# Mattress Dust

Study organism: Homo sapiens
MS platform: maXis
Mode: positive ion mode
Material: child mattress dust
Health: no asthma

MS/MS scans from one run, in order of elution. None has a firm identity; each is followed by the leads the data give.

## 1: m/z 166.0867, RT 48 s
[120.081,100%] [C8H10N+ (loss of CH2O2)]  [103.055,85%] [C8H7+ (loss of CH5NO2)]  [104.058,18%]
[91.055,14%] [C7H7+ (loss of C2H5NO2)]  [121.084,14%]  [102.045,11%]
[93.070,5%] [C7H9+ (loss of C2H3NO2)]  [119.075,4%]
Tentatively Phenylalanine, NC(Cc1ccccc1)C(=O)O or a related isomer (C9H11NO2, [M+H]+). Confidence 0.53.
Candidates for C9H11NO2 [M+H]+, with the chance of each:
  Phenylalanine, NC(Cc1ccccc1)C(=O)O, p=36%
  other, p=64%

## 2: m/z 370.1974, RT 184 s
[324.192,100%] [C16H26N3O4+ (loss of CH2O2)]  [370.198,80%] [C17H28N3O6+ (precursor)]  [110.072,50%] [C5H8N3+]
[325.193,22%]  [326.205,15%] [C16H28N3O4+ (loss of CO2)]  [306.181,10%] [C16H24N3O3+ (loss of CH2O2 + H2O)]
[309.177,8%]  [296.175,7%]  [327.214,6%]
[93.048,6%]
Likely formula C17H27N3O6 ([M+H]+, ion C17H28N3O6+). Likely class: Carboxylic acids and derivatives. Confidence 0.84.
Candidates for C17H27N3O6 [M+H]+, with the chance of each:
  O=C(O)CCCCCCCCC(O)C(=O)NC(Cc1cnc[nH]1)C(=O)O (in silico), p=9%
  O=C(O)CCCCCCCC(O)CC(=O)NC(Cc1cnc[nH]1)C(=O)O (in silico), p=5%
  other, p=86%

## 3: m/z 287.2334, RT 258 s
[184.170,100%] [C11H22NO+ (*CCCNC(=O)CCCCCCC)]  [127.112,15%] [C8H15O+ (*C(=O)CCCCCCC)]  [185.173,13%]
[128.116,4%]
Likely carboxymethyl-dimethyl-[3-(octanoylamino)propyl]azanium, CCCCCCCC(=O)NCCC[N+](C)(C)CC(=O)[O-] (C15H30N2O3, [M+H]+). Confidence 0.82.
Candidates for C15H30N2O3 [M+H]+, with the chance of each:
  carboxymethyl-dimethyl-[3-(octanoylamino)propyl]azanium, CCCCCCCC(=O)NCCC[N+](C)(C)CC(=O)[O-], p=82%
  other, p=18%

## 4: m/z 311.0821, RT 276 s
[156.078,100%] [C6H10N3O2+ (*Nc1cc(OC)nc(OC)n1)]  [156.012,44%] [C6H6NO2S+ (*S(=O)(=O)c1ccc(N)cc1)]  [108.045,44%] [C6H6NO+]
[311.081,19%] [C12H15N4O4S+ (precursor)]  [154.061,15%] [C6H8N3O2+ (*Nc1cc(OC)nc(OC)n1)]  [245.103,15%] [C12H13N4O2+ (loss of H2O2S)]
[218.022,15%]  [173.058,13%]  [155.068,11%]
[157.080,8%]
Likely Sulfadimethoxine, COc1cc(NS(=O)(=O)c2ccc(N)cc2)nc(OC)n1 (C12H14N4O4S, [M+H]+). Confidence 0.79.
Candidates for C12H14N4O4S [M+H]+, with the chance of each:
  Sulfadimethoxine, COc1cc(NS(=O)(=O)c2ccc(N)cc2)nc(OC)n1, p=79%
  sulphamoprine, COc1cc(OC)nc(NS(=O)(=O)c2ccc(N)cc2)n1, p=9%
  Sulfadoxine, COc1ncnc(NS(=O)(=O)c2ccc(N)cc2)c1OC, p=5%
  other, p=7%

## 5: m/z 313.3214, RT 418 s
[268.262,100%] [C17H34NO+ (loss of C2H7N)]  [313.323,13%] [C19H41N2O+ (precursor)]  [269.267,13%]
[270.270,6%]  [109.100,5%] [C8H13+]
[M+H]+ of C19H40N2O; probably N-[3-(dimethylamino)propyl]tetradecanamide, CCCCCCCCCCCCCC(=O)NCCCN(C)C or a near isomer. Confidence 0.81.
Candidates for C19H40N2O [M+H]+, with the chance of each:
  N-[3-(dimethylamino)propyl]tetradecanamide, CCCCCCCCCCCCCC(=O)NCCCN(C)C, p=81%
  other, p=19%

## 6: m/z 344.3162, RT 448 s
[255.232,100%] [C16H31O2+ (loss of C4H11NO)]  [282.280,30%] [C18H36NO+ (loss of C2H6O2)]  [256.234,16%]
[344.315,13%] [C20H42NO3+ (precursor)]  [285.243,12%] [C17H33O3+ (loss of C3H9N)]  [283.282,8%]
Ion formula probably C20H42NO3+. Confidence 0.74.

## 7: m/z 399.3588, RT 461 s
[296.295,100%] [C19H38NO+]  [297.299,22%]  [298.297,3%]
[281.248,2%]
[M+H]+ of C23H46N2O3; probably pendecamaine, CCCCCCCCCCCCCCCC(=O)NCCC[N+](C)(C)CC(=O)[O-] or a near isomer. Likely class: Carboxylic acids and derivatives. Confidence 0.80.
Candidates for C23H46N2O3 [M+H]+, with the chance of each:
  pendecamaine, CCCCCCCCCCCCCCCC(=O)NCCC[N+](C)(C)CC(=O)[O-], p=80%
  other, p=20%

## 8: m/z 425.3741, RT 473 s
[322.310,100%] [C21H40NO+]  [323.313,32%]  [307.262,13%] [C20H35O2+]
[324.316,4%]  [247.242,3%]
Tentatively CCCCCCCCC=CCCCCCCCC(=O)NCCC[N+](C)(C)CC(=O)[O-] or a related isomer (C25H48N2O3, [M+H]+). Confidence 0.69.
Candidates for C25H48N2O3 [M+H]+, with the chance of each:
  CCCCCCCCC=CCCCCCCCC(=O)NCCC[N+](C)(C)CC(=O)[O-], p=69%
  other, p=31%

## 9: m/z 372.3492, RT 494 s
[283.264,100%] [C18H35O2+ (loss of C4H11NO)]  [372.348,19%] [C22H46NO3+ (precursor)]  [284.267,15%]
[313.274,8%] [C19H37O3+ (loss of C3H9N)]
Tentatively 2-hexadecanoyloxyethyl-(2-hydroxyethyl)-dimethylazanium, CCCCCCCCCCCCCCCC(=O)OCC[N+](C)(C)CCO or a related isomer (C22H46NO3, [M]+). Confidence 0.62.
Candidates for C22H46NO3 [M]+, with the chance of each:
  2-hexadecanoyloxyethyl-(2-hydroxyethyl)-dimethylazanium, CCCCCCCCCCCCCCCC(=O)OCC[N+](C)(C)CCO, p=62%
  other, p=38%

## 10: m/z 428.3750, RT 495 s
[309.280,100%] [C20H37O2+]  [310.283,20%]  [428.373,11%] [C25H50NO4+ (precursor)]
[311.285,2%]
Tentatively CCCCCCCCC=CCCCCCCCC(=O)OCC[N+](C)(CCO)CCO or a related isomer (C25H50NO4, [M]+). Confidence 0.59.
Candidates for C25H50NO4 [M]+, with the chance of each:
  CCCCCCCCC=CCCCCCCCC(=O)OCC[N+](C)(CCO)CCO, p=59%
  other, p=41%

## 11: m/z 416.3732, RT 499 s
[297.279,100%] [C19H37O2+]  [298.281,22%]  [416.372,12%] [C24H50NO4+ (precursor)]
[299.284,4%]
Ion formula probably C24H50NO4+. Confidence 0.75.
Candidates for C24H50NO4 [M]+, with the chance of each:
  CCCCCCCCCCCCCCCCC(=O)OCC[N+](C)(CCO)CCO (in silico), p=11%
  other, p=89%

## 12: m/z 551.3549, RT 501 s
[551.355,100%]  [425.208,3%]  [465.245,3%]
Ion formula probably C31H51O8+. This scan alone may not settle the call.

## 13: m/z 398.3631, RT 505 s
[309.279,100%] [C20H37O2+ (loss of C4H11NO)]  [310.282,23%]  [398.363,11%] [C24H48NO3+ (precursor)]
[311.286,3%]  [283.267,2%]
Tentatively CCCCCCCCC=CCCCCCCCC(=O)OCC[N+](C)(C)CCO or a related isomer (C24H48NO3, [M]+). Confidence 0.58.
Candidates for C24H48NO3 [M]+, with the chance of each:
  CCCCCCCCC=CCCCCCCCC(=O)OCC[N+](C)(C)CCO, p=58%
  other, p=42%

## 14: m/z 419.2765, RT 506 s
[419.277,100%] [C23H40NaO5+ (precursor)]  [297.278,35%] [C19H37O2+]  [298.282,31%]
[299.286,12%]  [293.136,8%] [C14H22NaO5+]  [417.375,3%]
[416.372,3%]  [333.168,3%] [C17H26NaO5+ (loss of C6H14)]  [335.188,2%]
[171.059,2%]
Ion formula probably C23H40NaO5+. This ion alone may not settle the call. Confidence 0.65.

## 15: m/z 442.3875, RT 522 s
[309.278,100%] [C20H37O2+]  [310.282,24%]  [442.388,17%] [C26H52NO4+ (precursor)]
[324.322,7%]  [139.110,6%] [C9H15O+]  [311.283,4%]
[323.291,4%] [C21H39O2+]
Ion formula probably C26H52NO4+. This scan alone may not settle the call. Confidence 0.87.
